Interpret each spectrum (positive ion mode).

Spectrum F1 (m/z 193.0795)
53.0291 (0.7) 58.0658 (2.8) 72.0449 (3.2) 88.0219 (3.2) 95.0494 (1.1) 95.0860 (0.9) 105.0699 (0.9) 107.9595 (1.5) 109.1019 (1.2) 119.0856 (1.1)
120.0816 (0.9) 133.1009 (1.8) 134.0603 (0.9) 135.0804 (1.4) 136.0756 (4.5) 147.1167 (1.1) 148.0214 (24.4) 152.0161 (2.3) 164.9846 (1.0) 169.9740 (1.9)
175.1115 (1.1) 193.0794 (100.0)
Mass differences fit C2H7N to 148.0214. No formula scored well. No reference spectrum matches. RT 2.2 min.

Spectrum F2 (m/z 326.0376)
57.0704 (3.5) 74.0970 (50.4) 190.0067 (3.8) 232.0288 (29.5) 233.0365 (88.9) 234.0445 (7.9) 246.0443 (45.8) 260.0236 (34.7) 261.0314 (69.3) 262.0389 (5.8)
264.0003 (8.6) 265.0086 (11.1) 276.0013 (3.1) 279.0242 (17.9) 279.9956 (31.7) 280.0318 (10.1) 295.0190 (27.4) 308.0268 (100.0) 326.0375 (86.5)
The ion is C11H12N5O3S2+. Class: Pteridines and derivatives. RT 2.2 min.
Peaks:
232.0288 C9H6N5OS+ (C2H6O2S lost)
233.0365 C9H7N5OS+•
234.0445 C9H8N5OS+ (C2H4O2S lost)
246.0443 C10H8N5OS+ (CH4O2S lost)
260.0236 C10H6N5O2S+ (CH6OS lost)
261.0314 C10H7N5O2S+•
265.0086 C9H7N5OS2+•
279.0242 C10H9N5OS2+•
279.9956 C9H6N5O2S2+ (C2H6O lost)
326.0375 precursor

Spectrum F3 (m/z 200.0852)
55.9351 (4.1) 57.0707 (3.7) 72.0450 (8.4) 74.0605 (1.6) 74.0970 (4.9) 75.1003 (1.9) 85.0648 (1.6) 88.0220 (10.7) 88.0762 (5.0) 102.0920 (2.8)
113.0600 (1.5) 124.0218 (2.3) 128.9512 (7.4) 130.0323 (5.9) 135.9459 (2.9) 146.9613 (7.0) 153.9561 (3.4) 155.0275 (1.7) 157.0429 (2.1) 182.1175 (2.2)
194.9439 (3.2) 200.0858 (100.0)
Mass differences fit C2H7N to 155.0275. Small ions: 88.0762 C4H10NO+, 85.0648 C5H9O+, 74.0970 C4H12N+, 74.0605 C3H8NO+, 72.0450 C3H6NO+. No formula scored well. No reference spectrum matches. RT 2.3 min.

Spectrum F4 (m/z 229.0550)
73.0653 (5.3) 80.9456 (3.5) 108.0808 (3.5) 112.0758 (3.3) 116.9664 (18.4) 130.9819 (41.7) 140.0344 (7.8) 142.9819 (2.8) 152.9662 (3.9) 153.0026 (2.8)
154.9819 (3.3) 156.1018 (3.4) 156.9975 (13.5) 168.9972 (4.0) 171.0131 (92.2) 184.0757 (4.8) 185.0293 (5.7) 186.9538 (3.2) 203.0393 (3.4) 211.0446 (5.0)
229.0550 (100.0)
Small ions: 73.0653 C4H9O+. No formula scored well. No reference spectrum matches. RT 2.4 min.

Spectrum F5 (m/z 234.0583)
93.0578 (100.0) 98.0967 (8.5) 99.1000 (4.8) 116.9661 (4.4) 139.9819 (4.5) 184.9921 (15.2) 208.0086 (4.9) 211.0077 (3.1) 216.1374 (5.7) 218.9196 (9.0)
Tentative composition C12H12NO2S+. RT 2.5 min.
Peaks:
93.0578 C6H7N+•

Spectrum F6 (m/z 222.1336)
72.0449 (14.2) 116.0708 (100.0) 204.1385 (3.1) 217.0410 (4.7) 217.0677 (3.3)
Tentative composition C9H20NO5+. RT 2.7 min.
Structure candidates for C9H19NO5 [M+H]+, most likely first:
38% 2-[2-(2-hydroxyethoxy)ethoxy]ethyl N,N-dimethylcarbamate, CN(C)C(=O)OCCOCCOCCO
8% 2-[2-(2-hydroxyethoxy)ethoxy]ethyl 2-(methylamino)acetate, CNCC(=O)OCCOCCOCCO
6% 2-[2-(2-hydroxyethoxy)ethoxy]ethyl (2S)-2-aminopropanoate, CC(N)C(=O)OCCOCCOCCO
48% other
Peaks:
72.0449 C3H6NO+ (C6H14O4 lost)
116.0708 C5H10NO2+ (C4H10O3 lost)

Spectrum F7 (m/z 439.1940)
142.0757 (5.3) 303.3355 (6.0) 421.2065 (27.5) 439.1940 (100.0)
The ion is C17H36KO10+. This ion alone may not settle the call. RT 2.7 min.

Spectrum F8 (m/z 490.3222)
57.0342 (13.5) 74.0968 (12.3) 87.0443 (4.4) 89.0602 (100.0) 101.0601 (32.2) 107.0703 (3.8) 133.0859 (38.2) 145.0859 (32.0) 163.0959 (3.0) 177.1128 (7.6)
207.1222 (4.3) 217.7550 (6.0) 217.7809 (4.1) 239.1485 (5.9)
C21H48NO11+; most likely C21H44O11 as [M+NH4]+. No structure assigned. RT 2.8 min.
Peaks:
57.0342 C3H5O+
87.0443 C4H7O2+
89.0602 C4H9O2+
101.0601 C5H9O2+
133.0859 C6H13O3+
145.0859 C7H13O3+
177.1128 C8H17O4+

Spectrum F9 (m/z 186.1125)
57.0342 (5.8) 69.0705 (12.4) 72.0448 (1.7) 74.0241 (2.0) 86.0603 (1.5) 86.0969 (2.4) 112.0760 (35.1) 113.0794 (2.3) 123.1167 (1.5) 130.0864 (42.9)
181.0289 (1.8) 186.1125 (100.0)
C9H16NO3+; most likely C9H15NO3 as [M+H]+. No structure assigned. RT 2.8 min.
Peaks:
57.0342 C3H5O+ (C6H11NO2 lost)
69.0705 C5H9+ (C4H7NO3 lost)
74.0241 C2H4NO2+ (C7H12O lost)
86.0969 C5H12N+ (C4H4O3 lost)
112.0760 C6H10NO+ (C3H6O2 lost)
130.0864 C6H12NO2+ (C3H4O lost)
186.1125 precursor

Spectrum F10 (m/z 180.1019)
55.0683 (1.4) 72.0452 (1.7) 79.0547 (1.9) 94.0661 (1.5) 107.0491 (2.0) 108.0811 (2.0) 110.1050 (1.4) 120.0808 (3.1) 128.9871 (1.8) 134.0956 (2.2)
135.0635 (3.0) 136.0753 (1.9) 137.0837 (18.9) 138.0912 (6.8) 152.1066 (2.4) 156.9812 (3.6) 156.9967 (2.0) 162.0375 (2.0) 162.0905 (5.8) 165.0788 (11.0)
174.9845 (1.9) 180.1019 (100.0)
C10H14NO2+; most likely C10H13NO2 as [M+H]+. No structure assigned. RT 2.9 min.
Structure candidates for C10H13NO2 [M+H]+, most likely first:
24% CC(O)=C1CC(=O)C2=C1CCCN2
11% CC1=CC2OCCN(C)C2=CC1=O (in silico)
65% other
Peaks:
72.0452 C3H6NO+ (C7H8O lost)
79.0547 C6H7+ (C4H7NO2 lost)
94.0661 C6H8N+ (C4H6O2 lost)
107.0491 C7H7O+ (C3H7NO lost)
108.0811 C7H10N+ (C3H4O2 lost)
120.0808 C8H10N+ (C2H4O2 lost)
136.0753 C8H10NO+ (C2H4O lost)
137.0837 C8H11NO+•
138.0912 C8H12NO+ (C2H2O lost)
152.1066 C9H14NO+ (CO lost)
165.0788 C9H11NO2+•
180.1019 precursor

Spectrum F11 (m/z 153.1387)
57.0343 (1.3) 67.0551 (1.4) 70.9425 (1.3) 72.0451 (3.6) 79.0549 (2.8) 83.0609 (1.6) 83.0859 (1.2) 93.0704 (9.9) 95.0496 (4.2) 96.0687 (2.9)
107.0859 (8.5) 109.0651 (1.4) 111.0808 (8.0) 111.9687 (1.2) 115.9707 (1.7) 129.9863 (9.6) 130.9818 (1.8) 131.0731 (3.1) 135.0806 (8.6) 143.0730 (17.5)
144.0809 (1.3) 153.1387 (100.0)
Tentative composition C9H17N2+. RT 3.0 min.

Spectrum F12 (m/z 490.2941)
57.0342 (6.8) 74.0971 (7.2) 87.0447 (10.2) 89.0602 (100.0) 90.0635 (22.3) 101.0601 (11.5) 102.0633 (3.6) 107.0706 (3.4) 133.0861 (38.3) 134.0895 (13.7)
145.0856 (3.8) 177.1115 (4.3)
The ion is C21H45O12+. What was isolated is the M+1 isotope of that ion. RT 3.1 min.

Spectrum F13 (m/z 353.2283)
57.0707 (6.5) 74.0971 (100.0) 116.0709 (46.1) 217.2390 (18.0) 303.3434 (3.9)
Ranked ion formulas (unconfirmed): C15H33N2O7+ (score 0.50, explains 58%). Assuming C15H33N2O7+: peaks explained: 116.0709 C5H10NO2+, 74.0971 C4H12N+, 57.0707 C4H9+. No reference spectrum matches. RT 3.2 min.

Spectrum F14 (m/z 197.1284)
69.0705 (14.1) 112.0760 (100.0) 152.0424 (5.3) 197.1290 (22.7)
C10H17N2O2+; most likely C10H16N2O2 as [M+H]+. No structure assigned. RT 3.5 min.
Structure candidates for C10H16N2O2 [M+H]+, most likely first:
30% N-cyclopropyl-2-oxo-2-piperidin-1-ylacetamide, O=C(NC1CC1)C(=O)N1CCCCC1
70% other
Peaks:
69.0705 C5H9+ (C5H8N2O2 lost)
112.0760 C6H10NO+ (C4H7NO lost)
197.1290 precursor

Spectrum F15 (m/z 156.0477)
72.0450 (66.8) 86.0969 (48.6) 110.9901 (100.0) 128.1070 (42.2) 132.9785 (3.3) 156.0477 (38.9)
Likely N,N-dimethylthiophene-2-carboxamide, CN(C)C(=O)c1cccs1 or a close isomer (C7H9NOS, [M+H]+). Class: Thiophenes. RT 3.6 min.
Structure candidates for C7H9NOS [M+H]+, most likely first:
38% N,N-dimethylthiophene-2-carboxamide, CN(C)C(=O)c1cccs1
19% N,N-dimethylthiophene-3-carboxamide, CN(C)C(=O)c1ccsc1
43% other
Peaks:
72.0450 C3H6NO+ (C4H4S lost)
110.9901 C5H3OS+ (C2H7N lost)
156.0477 precursor

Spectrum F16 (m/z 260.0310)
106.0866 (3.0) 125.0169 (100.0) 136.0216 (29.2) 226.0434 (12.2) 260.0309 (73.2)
C12H10N3S2+; most likely C12H9N3S2 as [M+H]+. No structure assigned. RT 3.6 min.
Structure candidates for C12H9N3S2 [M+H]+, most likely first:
37% 4-phenyl-3-thiophen-2-yl-1H-1,2,4-triazole-5-thione, S=c1[nH]nc(-c2cccs2)n1-c1ccccc1
5% 2-(2,1-benzothiazol-3-ylsulfanyl)pyridin-3-amine, Nc1cccnc1Sc1snc2ccccc12
4% 2-(pyrimidin-4-ylmethylsulfanyl)-1,3-benzothiazole, c1ccc2sc(SCc3ccncn3)nc2c1
54% other
Peaks:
125.0169 C5H5N2S+ (C7H5NS lost)
136.0216 C7H6NS+ (C5H4N2S lost)
226.0434 C12H8N3S+ (H2S lost)
260.0309 precursor

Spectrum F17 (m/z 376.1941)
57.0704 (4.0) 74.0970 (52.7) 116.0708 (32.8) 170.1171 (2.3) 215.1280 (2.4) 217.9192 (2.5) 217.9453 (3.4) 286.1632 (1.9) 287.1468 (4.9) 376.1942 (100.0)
Ranked ion formulas (unconfirmed): C21H30NO3S+ (score 0.55, explains 56%); C15H31NNaO8+ (score 0.44, explains 61%). Top candidate: [M+H]+ of C21H29NO3S. Assuming C21H30NO3S+: fragment formulas: 287.1468 C18H23OS+, 170.1171 C9H16NO2+, 116.0708 C5H10NO2+, 74.0970 C4H12N+, 57.0704 C4H9+. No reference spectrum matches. RT 3.7 min.

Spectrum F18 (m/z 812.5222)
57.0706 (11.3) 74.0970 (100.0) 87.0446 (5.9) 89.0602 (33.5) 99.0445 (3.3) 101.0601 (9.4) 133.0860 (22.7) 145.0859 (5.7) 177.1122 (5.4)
Tentative composition C36H78NO18+. The call may need more than this one scan. RT 3.7 min.
Peaks:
57.0706 C4H9+
87.0446 C4H7O2+
89.0602 C4H9O2+
101.0601 C5H9O2+
133.0860 C6H13O3+
145.0859 C7H13O3+
177.1122 C8H17O4+

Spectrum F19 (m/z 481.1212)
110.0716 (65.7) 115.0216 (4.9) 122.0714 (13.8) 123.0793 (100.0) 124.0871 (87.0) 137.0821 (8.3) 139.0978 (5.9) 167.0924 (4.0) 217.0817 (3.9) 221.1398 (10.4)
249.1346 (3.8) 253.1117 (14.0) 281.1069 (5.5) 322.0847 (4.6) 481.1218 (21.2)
Small ions: 139.0978 C6H11N4+, 137.0821 C6H9N4+, 124.0871 C6H10N3+, 122.0714 C6H8N3+, 110.0716 C5H8N3+. No formula scored well. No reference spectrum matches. RT 3.7 min.

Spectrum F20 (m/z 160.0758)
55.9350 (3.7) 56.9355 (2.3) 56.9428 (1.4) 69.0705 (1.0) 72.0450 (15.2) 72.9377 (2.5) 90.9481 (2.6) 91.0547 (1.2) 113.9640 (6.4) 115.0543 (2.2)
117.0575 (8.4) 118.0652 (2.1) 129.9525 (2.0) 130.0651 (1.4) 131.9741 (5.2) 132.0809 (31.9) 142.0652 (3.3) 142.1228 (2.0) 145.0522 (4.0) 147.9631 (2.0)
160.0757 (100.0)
C10H10NO+; most likely C10H9NO as [M+H]+. No structure assigned. RT 3.8 min.
Structure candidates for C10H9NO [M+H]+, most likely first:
16% 1-methyl-2-quinolinone, Cn1c(=O)ccc2ccccc21
13% 8-Hydroxyquinaldine, Cc1ccc2cccc(O)c2n1
9% Echinopsine, Cn1ccc(=O)c2ccccc21
62% other
Peaks:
72.0450 C3H6NO+ (C7H4 lost)
115.0543 C9H7+ (CH3NO lost)
117.0575 C8H7N+•
118.0652 C8H8N+ (C2H2O lost)
130.0651 C9H8N+ (CH2O lost)
132.0809 C9H10N+ (CO lost)
142.0652 C10H8N+ (H2O lost)
145.0522 C9H7NO+•
160.0757 precursor

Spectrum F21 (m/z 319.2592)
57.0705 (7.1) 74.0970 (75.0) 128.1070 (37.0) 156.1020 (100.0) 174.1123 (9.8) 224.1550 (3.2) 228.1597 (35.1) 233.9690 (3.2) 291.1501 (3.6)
Tentative composition C16H35N2O4+. RT 4.0 min.
Peaks:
57.0705 C4H9+
74.0970 C4H12N+
128.1070 C7H14NO+ (C9H21NO3 lost)
156.1020 C8H14NO2+ (C8H21NO2 lost)
174.1123 C8H16NO3+ (C8H19NO lost)

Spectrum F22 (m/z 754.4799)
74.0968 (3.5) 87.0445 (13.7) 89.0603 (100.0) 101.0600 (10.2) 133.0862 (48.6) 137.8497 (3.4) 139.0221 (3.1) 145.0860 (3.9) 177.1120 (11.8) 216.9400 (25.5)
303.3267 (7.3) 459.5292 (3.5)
[M+NH4]+ of C33H68O17; a weak lead is OCCCOCCOCCOCCOCCOCCOCCOCCOCCOCCOCCOCCOCCOCCOCCOCCO or something close to it. RT 4.0 min.
Structure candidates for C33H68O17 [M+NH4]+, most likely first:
30% COCCOCCOCCOCCOCCOCCOCCOCCOCCOCCOCCOCCOCCOCCOCCOCCO
4% OCCCOCCOCCOCCOCCOCCOCCOCCOCCOCCOCCOCCOCCOCCOCCOCCO
66% other
Peaks:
87.0445 C4H7O2+
89.0603 C4H9O2+
101.0600 C5H9O2+
133.0862 C6H13O3+
177.1120 C8H17O4+

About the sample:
Mass spectrometer: Q Exactive HF
Preparation in this study: Culture supernatant extracted by solid phase extraction (PPL); untargeted LC-MS/MS on Q Exactive HF.
Material: culture supernatant
Extract: solid phase extraction (PPL)
Study: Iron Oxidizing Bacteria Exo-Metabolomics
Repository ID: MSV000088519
